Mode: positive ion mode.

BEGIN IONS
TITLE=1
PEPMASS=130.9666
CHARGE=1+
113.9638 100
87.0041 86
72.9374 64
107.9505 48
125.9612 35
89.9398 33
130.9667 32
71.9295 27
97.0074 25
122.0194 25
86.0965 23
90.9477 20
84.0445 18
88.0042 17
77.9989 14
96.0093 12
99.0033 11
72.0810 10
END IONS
Likely iron adduct ion: FeC2H5NO2+. Estimated probability 0.97. tR 4 s.

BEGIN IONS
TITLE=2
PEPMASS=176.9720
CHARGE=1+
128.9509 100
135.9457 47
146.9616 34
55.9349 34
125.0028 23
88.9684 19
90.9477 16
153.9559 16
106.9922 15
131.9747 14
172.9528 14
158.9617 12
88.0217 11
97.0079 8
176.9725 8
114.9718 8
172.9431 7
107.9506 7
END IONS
Likely inorganic or metal-containing ion. Estimated probability 0.80. tR 4 s.

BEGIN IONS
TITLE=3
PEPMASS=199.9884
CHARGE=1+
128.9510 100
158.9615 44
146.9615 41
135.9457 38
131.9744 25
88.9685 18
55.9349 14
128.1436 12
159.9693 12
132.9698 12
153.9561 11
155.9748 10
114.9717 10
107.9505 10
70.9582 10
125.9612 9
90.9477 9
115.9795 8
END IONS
Likely inorganic or metal-containing ion. Estimated probability 0.80. tR 4 s.

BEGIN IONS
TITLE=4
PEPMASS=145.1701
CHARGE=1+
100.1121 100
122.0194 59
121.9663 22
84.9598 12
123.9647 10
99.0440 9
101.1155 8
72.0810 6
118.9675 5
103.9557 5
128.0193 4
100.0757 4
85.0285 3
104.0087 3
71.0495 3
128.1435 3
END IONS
Likely formula C8H20N2 ([M+H]+, ion C8H21N2+). Some main peaks are unassigned, so the spectrum may be mixed. tR 5 s.

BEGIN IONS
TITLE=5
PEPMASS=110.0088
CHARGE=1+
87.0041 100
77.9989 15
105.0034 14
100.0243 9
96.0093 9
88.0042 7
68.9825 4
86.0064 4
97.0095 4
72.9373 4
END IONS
Likely magnesium adduct ion: MgC3H4NO2+. Estimated probability 0.94. tR 5 s.

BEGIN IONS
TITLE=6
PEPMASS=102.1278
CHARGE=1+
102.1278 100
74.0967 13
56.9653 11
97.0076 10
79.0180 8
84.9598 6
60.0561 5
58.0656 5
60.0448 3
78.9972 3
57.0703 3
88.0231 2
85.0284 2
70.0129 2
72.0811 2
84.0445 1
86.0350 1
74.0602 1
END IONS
Likely formula C6H15N ([M+H]+, ion C6H16N+). tR 5 s.

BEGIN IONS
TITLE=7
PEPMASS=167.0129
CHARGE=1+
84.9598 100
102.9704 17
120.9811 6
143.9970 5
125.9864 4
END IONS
Likely inorganic or metal-containing ion. Estimated probability 0.80. tR 5 s.

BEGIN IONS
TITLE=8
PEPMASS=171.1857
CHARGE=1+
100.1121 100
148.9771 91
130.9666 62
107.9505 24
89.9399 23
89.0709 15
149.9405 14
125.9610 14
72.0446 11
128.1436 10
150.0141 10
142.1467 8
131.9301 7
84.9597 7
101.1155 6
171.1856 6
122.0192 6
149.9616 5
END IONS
Ion formula C10H23N2+; adduct and structure open. A better scan would help confirm this. Some main peaks are unassigned, so the spectrum may be mixed. tR 6 s.

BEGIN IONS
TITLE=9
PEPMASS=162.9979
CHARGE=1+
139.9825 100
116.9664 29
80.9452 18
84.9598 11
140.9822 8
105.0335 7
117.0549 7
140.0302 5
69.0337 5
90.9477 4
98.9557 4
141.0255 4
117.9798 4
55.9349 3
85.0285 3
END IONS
Likely inorganic or metal-containing ion. Estimated probability 0.80. tR 6 s.

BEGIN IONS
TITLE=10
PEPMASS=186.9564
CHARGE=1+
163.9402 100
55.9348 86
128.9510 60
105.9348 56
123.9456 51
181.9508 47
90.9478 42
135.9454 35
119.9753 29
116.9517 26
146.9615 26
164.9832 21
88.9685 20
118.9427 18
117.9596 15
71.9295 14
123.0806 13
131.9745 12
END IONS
Likely inorganic or metal-containing ion. Estimated probability 0.80. tR 7 s.

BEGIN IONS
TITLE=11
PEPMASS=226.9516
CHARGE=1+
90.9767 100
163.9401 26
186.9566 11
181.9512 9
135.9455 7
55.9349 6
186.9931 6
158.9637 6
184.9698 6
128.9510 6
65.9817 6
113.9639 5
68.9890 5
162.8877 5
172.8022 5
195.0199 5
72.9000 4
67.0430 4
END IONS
Likely inorganic or metal-containing ion. Estimated probability 0.80. tR 10 s.

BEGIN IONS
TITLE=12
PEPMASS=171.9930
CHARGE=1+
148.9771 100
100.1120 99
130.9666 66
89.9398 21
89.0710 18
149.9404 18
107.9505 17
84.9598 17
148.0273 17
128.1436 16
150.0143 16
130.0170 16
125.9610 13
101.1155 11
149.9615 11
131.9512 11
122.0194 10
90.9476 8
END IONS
Likely inorganic or metal-containing ion. Estimated probability 0.80. tR 12 s.

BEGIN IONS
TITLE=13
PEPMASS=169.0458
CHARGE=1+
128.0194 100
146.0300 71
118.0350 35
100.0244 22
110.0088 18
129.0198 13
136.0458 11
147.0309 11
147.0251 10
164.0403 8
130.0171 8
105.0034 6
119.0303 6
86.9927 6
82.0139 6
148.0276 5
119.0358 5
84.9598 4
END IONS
Likely magnesium adduct ion: MgC5H9N2O3+. A better scan would help confirm this. Estimated probability 0.91. tR 13 s.

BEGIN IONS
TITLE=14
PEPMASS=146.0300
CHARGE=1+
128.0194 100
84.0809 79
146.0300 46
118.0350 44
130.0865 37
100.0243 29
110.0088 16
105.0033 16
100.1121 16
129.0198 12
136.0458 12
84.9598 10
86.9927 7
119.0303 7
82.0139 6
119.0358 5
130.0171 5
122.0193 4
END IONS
Likely magnesium adduct ion: MgC3H8NO4+. Estimated probability 0.67. tR 13 s.

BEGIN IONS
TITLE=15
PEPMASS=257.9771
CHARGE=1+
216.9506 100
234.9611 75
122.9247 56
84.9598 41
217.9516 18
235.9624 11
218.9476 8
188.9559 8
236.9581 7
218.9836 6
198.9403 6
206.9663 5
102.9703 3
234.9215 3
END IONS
Likely inorganic or metal-containing ion. Estimated probability 0.80. tR 13 s.

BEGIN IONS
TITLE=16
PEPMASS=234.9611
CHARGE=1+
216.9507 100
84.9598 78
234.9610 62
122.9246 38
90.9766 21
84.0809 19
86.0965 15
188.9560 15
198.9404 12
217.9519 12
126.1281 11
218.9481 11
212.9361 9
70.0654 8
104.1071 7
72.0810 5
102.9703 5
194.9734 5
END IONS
Likely inorganic or metal-containing ion. A better scan would help confirm this. Estimated probability 0.78. tR 13 s.

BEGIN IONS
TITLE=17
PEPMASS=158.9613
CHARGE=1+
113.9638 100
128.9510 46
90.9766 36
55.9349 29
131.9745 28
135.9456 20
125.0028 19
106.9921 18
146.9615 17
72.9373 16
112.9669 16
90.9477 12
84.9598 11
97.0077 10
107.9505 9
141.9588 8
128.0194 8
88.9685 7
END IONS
Likely inorganic or metal-containing ion. Estimated probability 0.80. tR 14 s.

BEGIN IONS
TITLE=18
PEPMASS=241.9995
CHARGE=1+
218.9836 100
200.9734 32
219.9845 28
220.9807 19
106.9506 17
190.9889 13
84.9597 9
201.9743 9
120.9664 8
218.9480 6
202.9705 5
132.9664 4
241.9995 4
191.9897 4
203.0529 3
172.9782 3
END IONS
Likely inorganic or metal-containing ion. Estimated probability 0.80. tR 14 s.

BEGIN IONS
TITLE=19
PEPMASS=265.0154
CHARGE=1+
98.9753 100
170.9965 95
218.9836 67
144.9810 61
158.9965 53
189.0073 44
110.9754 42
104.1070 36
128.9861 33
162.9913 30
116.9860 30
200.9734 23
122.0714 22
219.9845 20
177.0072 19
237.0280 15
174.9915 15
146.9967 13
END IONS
Likely calcium adduct ion: CaC12H10O3Na+. Estimated probability 0.73. tR 14 s.

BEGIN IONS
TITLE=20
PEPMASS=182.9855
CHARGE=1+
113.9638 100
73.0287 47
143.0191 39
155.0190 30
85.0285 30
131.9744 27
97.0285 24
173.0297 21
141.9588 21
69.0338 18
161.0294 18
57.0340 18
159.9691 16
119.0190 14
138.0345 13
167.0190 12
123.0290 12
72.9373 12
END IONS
Likely inorganic or metal-containing ion. A better scan would help confirm this. Estimated probability 0.78. tR 14 s.

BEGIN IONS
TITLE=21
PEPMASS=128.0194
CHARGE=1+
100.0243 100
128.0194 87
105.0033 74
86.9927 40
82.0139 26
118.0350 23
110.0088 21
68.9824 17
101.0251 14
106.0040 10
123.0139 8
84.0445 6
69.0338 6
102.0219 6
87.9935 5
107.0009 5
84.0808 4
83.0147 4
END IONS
Likely magnesium adduct ion: MgC3H6NO3+. Estimated probability 0.73. tR 14 s.

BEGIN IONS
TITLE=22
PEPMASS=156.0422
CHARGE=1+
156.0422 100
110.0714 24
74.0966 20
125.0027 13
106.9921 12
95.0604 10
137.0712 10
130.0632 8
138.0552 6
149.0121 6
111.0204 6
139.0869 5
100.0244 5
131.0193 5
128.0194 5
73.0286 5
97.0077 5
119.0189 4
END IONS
Ion formula probably C3H11NO4P+. The call may need more than this one scan. tR 15 s.

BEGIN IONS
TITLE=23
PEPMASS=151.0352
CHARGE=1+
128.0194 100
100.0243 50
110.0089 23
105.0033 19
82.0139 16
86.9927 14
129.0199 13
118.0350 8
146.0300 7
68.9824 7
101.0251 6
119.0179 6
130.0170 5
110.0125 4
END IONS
Likely magnesium adduct ion: MgC5H7N2O2+. Estimated probability 0.79. tR 15 s.

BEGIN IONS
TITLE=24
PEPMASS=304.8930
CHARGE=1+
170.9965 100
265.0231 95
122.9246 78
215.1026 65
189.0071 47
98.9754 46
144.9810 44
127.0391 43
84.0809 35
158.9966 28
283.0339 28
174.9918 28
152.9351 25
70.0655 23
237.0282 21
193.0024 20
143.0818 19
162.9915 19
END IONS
Likely inorganic or metal-containing ion. A better scan would help confirm this. Estimated probability 0.78. tR 15 s.

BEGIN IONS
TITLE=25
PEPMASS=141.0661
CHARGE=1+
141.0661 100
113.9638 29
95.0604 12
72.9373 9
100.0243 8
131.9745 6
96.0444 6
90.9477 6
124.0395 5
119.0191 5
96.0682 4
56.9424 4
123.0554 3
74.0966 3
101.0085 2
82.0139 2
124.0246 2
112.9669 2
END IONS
Likely formula C6H8N2O2 ([M+H]+, ion C6H9N2O2+). tR 15 s.

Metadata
Organism or sample type: Homo sapiens
Acquired on: Q Exactive
Sample: method: positive mode, Q Exactive; clinical group: schizophrenia; material: stool
Dataset: Schizophrenia and aging study
